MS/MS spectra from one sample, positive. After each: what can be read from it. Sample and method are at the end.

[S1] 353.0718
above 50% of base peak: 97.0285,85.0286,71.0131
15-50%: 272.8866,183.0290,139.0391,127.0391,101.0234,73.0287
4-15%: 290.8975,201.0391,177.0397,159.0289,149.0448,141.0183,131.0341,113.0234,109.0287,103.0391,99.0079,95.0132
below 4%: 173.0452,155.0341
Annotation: Likely formula C12H16O12 ([M+H]+, ion C12H17O12+). Confidence 0.73. Observed at 3.5 min.
Possible structures (probability): 0.11 Digalacturonate, O=C(O)C1OC(OC2C(C(=O)O)OC(O)C(O)C2O)C(O)C(O)C1O as [M+H-H2O]+; 0.09 O=C1OC(CO)C(=O)OC(CO)C(=O)OC(CO)C(=O)OC1CO as [M+H]+; 0.06 O=CC(O)C(O)C(O)C(O)C(=O)OC(C=O)C(O)C(O)C(O)C(=O)O as [M+H-H2O]+; 0.04 O=C1OC(CO)(C(=O)C(O)CO)C(=O)OC(CO)C(=O)OC1CO as [M+H]+; 0.70 none of these
Annotated peaks: m/z 201.0391 C8H9O6+; m/z 183.0290 C8H7O5+; m/z 177.0397 C6H9O6+; m/z 159.0289 C6H7O5+; m/z 149.0448 C5H9O5+; m/z 141.0183 C6H5O4+; m/z 139.0391 C7H7O3+; m/z 131.0341 C5H7O4+; m/z 127.0391 C6H7O3+; m/z 113.0234 C5H5O3+; m/z 109.0287 C6H5O2+; m/z 103.0391 C4H7O3+; m/z 101.0234 C4H5O3+; m/z 99.0079 C4H3O3+; m/z 97.0285 C5H5O2+; m/z 95.0132 C5H3O2+; m/z 85.0286 C4H5O2+; m/z 73.0287 C3H5O2+; m/z 71.0131 C3H3O2+

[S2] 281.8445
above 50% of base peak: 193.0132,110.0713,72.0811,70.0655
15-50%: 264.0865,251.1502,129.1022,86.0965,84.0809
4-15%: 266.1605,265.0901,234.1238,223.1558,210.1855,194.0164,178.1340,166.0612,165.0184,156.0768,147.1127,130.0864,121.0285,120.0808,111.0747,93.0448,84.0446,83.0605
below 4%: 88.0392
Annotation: By mass alone: 72.0811 C4H10N+, 70.0655 C4H8N+. Commonly read as 70.0655 (proline immonium), though other structures fit. No formula scored well. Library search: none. Observed at 7.3 min.

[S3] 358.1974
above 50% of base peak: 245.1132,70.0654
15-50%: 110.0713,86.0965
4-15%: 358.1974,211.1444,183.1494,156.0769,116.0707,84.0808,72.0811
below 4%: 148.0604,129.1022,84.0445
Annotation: [M+H]+ of C16H27N3O6; a weak lead is Ile-Pro-Glu, CCC(C)C(N)C(=O)N1CCCC1C(=O)NC(CCC(=O)O)C(=O)O or something close to it. Confidence 0.53. Observed at 7.4 min.
Possible structures for C16H27N3O6 [M+H]+ (probability): 0.13 Ile-Pro-Glu, CCC(C)C(N)C(=O)N1CCCC1C(=O)NC(CCC(=O)O)C(=O)O; 0.10 Leu-Pro-Glu, CC(C)CC(N)C(=O)N1CCCC1C(=O)NC(CCC(=O)O)C(=O)O; 0.77 none of these
Annotated peaks: m/z 358.1974 precursor; m/z 245.1132 C10H17N2O5+; m/z 211.1444 C11H19N2O2+; m/z 183.1494 C10H19N2O+; m/z 156.0769 C6H10N3O2+; m/z 116.0707 C5H10NO2+; m/z 110.0713 C5H8N3+; m/z 86.0965 C5H12N+; m/z 84.0808 C5H10N+; m/z 72.0811 C4H10N+; m/z 70.0654 C4H8N+

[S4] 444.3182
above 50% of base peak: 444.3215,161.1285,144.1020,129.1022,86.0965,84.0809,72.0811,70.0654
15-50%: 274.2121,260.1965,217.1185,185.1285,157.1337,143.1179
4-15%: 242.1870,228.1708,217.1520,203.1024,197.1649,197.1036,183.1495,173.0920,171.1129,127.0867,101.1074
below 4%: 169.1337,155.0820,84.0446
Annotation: By mass alone: 173.0920 C7H13N2O3+, 171.1129 C8H15N2O2+, 161.1285 C7H17N2O2+, 157.1337 C8H17N2O+, 144.1020 C7H14NO2+, 143.1179 C7H15N2O+, 129.1022 C6H13N2O+, 101.1074 C5H13N2+, 86.0965 C5H12N+, 84.0809 C5H10N+, 72.0811 C4H10N+, 70.0654 C4H8N+. Commonly read as 86.0965 (leucine or isoleucine immonium), 84.0809 (lysine or pipecolate immonium), 70.0654 (proline immonium), though other structures fit. Tentative formulas, best first: C21H42N5O5+, score 0.43. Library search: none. Observed at 7.5 min.

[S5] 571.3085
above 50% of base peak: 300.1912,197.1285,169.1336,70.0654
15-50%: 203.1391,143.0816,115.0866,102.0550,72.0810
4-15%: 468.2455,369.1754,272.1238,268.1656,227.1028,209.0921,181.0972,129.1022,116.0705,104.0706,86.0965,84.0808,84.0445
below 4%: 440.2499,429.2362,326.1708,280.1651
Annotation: By mass alone: 169.1336 C9H17N2O+, 143.0816 C6H11N2O2+, 129.1022 C6H13N2O+, 115.0866 C5H11N2O+, 102.0550 C4H8NO2+, 86.0965 C5H12N+, 84.0808 C5H10N+, 84.0445 C4H6NO+, 72.0810 C4H10N+, 70.0654 C4H8N+. Commonly read as 70.0654 (proline immonium), though other structures fit. Tentative formulas, best first: C25H43N6O9+, score 0.30. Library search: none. Observed at 7.7 min.

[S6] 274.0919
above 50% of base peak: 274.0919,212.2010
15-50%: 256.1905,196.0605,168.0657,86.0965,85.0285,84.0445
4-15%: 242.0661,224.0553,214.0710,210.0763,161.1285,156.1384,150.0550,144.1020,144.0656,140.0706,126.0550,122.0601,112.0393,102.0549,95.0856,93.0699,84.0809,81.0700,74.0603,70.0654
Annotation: Composition C11H16NO7+; not identified further. Class: Carboxylic acids and derivatives. Confidence 0.98. Observed at 7.8 min.
Annotated peaks: m/z 274.0919 precursor; m/z 242.0661 C10H12NO6+ (CH4O lost); m/z 224.0553 C10H10NO5+ (CH6O2 lost); m/z 214.0710 C9H12NO5+ (C2H4O2 lost); m/z 210.0763 C10H12NO4+ (CH2O2 + H2O lost); m/z 196.0605 C9H10NO4+ (C2H6O3 lost); m/z 168.0657 C8H10NO3+; m/z 150.0550 C8H8NO2+; m/z 144.1020 C7H14NO2+; m/z 144.0656 C6H10NO3+; m/z 140.0706 C7H10NO2+; m/z 126.0550 C6H8NO2+; m/z 122.0601 C7H8NO+; m/z 112.0393 C5H6NO2+; m/z 102.0549 C4H8NO2+; m/z 95.0856 C7H11+; m/z 93.0699 C7H9+; m/z 86.0965 C5H12N+; m/z 85.0285 C4H5O2+; m/z 84.0809 C5H10N+; m/z 84.0445 C4H6NO+; m/z 81.0700 C6H9+; m/z 74.0603 C3H8NO+; m/z 70.0654 C4H8N+

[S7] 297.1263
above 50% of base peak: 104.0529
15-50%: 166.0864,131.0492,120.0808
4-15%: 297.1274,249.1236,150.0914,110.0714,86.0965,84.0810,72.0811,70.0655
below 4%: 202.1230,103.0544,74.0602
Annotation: [M+H]+ of C14H20N2O3S; a weak lead is H-Met-Phe-OH, CSCCC(N)C(=O)NC(Cc1ccccc1)C(=O)O or something close to it. Class: Carboxylic acids and derivatives. Confidence 0.68. Observed at 8.0 min.
Possible structures for C14H20N2O3S [M+H]+ (probability): 0.68 H-Met-Phe-OH, CSCCC(N)C(=O)NC(Cc1ccccc1)C(=O)O; 0.32 none of these
Annotated peaks: m/z 297.1274 precursor; m/z 249.1236 C13H17N2O3+ (CH4S lost); m/z 166.0864 C9H12NO2+; m/z 150.0914 C9H12NO+; m/z 131.0492 C9H7O+; m/z 120.0808 C8H10N+; m/z 104.0529 C4H10NS+; m/z 86.0965 C5H12N+; m/z 84.0810 C5H10N+; m/z 72.0811 C4H10N+; m/z 70.0655 C4H8N+

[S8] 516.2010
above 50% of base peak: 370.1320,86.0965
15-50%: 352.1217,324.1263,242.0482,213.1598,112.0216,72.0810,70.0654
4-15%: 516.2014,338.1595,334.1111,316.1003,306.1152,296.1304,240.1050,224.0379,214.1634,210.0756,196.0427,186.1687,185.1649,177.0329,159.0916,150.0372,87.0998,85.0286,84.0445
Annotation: By mass alone: 159.0916 C10H11N2+, 86.0965 C5H12N+, 85.0286 C4H5O2+, 84.0445 C4H6NO+, 72.0810 C4H10N+, 70.0654 C4H8N+. Commonly read as 86.0965 (leucine or isoleucine immonium), 70.0654 (proline immonium), though other structures fit. Tentative formulas, best first: C22H34N3O9S+, score 0.19. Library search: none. Observed at 8.3 min.

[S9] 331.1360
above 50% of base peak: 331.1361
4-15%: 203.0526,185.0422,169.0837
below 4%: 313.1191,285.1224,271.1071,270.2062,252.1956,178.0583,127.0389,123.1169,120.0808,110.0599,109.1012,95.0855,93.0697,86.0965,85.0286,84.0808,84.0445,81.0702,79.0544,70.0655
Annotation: Mass differences fit C6H10O5 to 169.0837. By mass alone: 123.1169 C9H15+, 120.0808 C8H10N+, 110.0599 C6H8NO+, 95.0855 C7H11+, 93.0697 C7H9+, 86.0965 C5H12N+, 85.0286 C4H5O2+, 84.0808 C5H10N+, 84.0445 C4H6NO+, 81.0702 C6H9+, 79.0544 C6H7+, 70.0655 C4H8N+. No formula scored well. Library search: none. Observed at 8.6 min.

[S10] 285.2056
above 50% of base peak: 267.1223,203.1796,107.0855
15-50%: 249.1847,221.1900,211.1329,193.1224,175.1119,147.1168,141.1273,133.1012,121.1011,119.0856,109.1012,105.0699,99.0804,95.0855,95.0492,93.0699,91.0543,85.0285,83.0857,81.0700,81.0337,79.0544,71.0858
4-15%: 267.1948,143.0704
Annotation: Likely formula C16H28O4 ([M+H]+, ion C16H29O4+). Confidence 0.78. Observed at 9.8 min.
Annotated peaks: m/z 267.1948 C16H27O3+ (H2O lost); m/z 249.1847 C16H25O2+ (2 H2O lost); m/z 221.1900 C15H25O+ (CH2O2 + H2O lost); m/z 211.1329 C12H19O3+ (C4H10O lost); m/z 203.1796 C15H23+ (CH6O4 lost); m/z 147.1168 C11H15+; m/z 143.0704 C7H11O3+; m/z 141.1273 C9H17O+; m/z 133.1012 C10H13+; m/z 121.1011 C9H13+; m/z 119.0856 C9H11+; m/z 109.1012 C8H13+; m/z 107.0855 C8H11+; m/z 105.0699 C8H9+; m/z 99.0804 C6H11O+; m/z 95.0855 C7H11+; m/z 95.0492 C6H7O+; m/z 93.0699 C7H9+; m/z 91.0543 C7H7+; m/z 85.0285 C4H5O2+; m/z 83.0857 C6H11+; m/z 81.0700 C6H9+; m/z 81.0337 C5H5O+; m/z 79.0544 C6H7+; m/z 71.0858 C5H11+

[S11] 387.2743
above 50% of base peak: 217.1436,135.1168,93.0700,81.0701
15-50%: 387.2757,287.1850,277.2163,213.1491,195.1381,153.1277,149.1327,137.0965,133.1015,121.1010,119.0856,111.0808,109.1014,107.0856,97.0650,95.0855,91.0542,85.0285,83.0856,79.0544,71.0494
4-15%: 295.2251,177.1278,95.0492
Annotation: Tentative formulas, best first: C21H39O6+, score 0.86. Top candidate: [M+H]+ of C21H38O6. Assuming C21H39O6+: peaks explained: 287.1850 C15H27O5+, 277.2163 C18H29O2+, 217.1436 C11H21O4+, 213.1491 C12H21O3+, 195.1381 C12H19O2+, 177.1278 C12H17O+, 153.1277 C10H17O+, 149.1327 C11H17+, 137.0965 C9H13O+, 135.1168 C10H15+, 133.1015 C10H13+, 121.1010 C9H13+, 119.0856 C9H11+, 111.0808 C7H11O+, 109.1014 C8H13+, 107.0856 C8H11+, 97.0650 C6H9O+, 95.0855 C7H11+, 95.0492 C6H7O+, 93.0700 C7H9+, 91.0542 C7H7+, 85.0285 C4H5O2+, 83.0856 C6H11+, 81.0701 C6H9+, 79.0544 C6H7+, 71.0494 C4H7O+. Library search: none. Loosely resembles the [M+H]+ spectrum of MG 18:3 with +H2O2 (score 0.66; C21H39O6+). Observed at 10.3 min.

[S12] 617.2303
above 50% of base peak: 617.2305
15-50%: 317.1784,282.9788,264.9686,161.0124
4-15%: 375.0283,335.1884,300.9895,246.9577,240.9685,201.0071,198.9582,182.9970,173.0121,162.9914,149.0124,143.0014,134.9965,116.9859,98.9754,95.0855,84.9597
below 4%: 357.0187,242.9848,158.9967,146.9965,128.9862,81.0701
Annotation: By mass alone: 95.0855 C7H11+, 81.0701 C6H9+. No formula scored well. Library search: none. Observed at 15.6 min.

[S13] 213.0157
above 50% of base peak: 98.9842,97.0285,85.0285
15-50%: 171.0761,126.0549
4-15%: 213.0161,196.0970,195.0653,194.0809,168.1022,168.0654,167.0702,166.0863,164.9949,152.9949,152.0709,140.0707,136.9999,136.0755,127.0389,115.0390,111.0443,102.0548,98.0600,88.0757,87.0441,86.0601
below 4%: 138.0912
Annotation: Mass differences fit C2H4O2 to 152.9949, H3PO4 to 115.0390. By mass alone: 115.0390 C5H7O3+, 85.0285 C4H5O2+. No formula scored well. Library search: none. Observed at 16.0 min.

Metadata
Sample origin: Solanum lycopersicum
Mass spectrometer: Q Exactive
Run details: extract: methanol-water (1:1); material: Seed; method: Scherzo column, positive ESI, Q Exactive
Project: Tomato Endophyte Positive Mode
MassIVE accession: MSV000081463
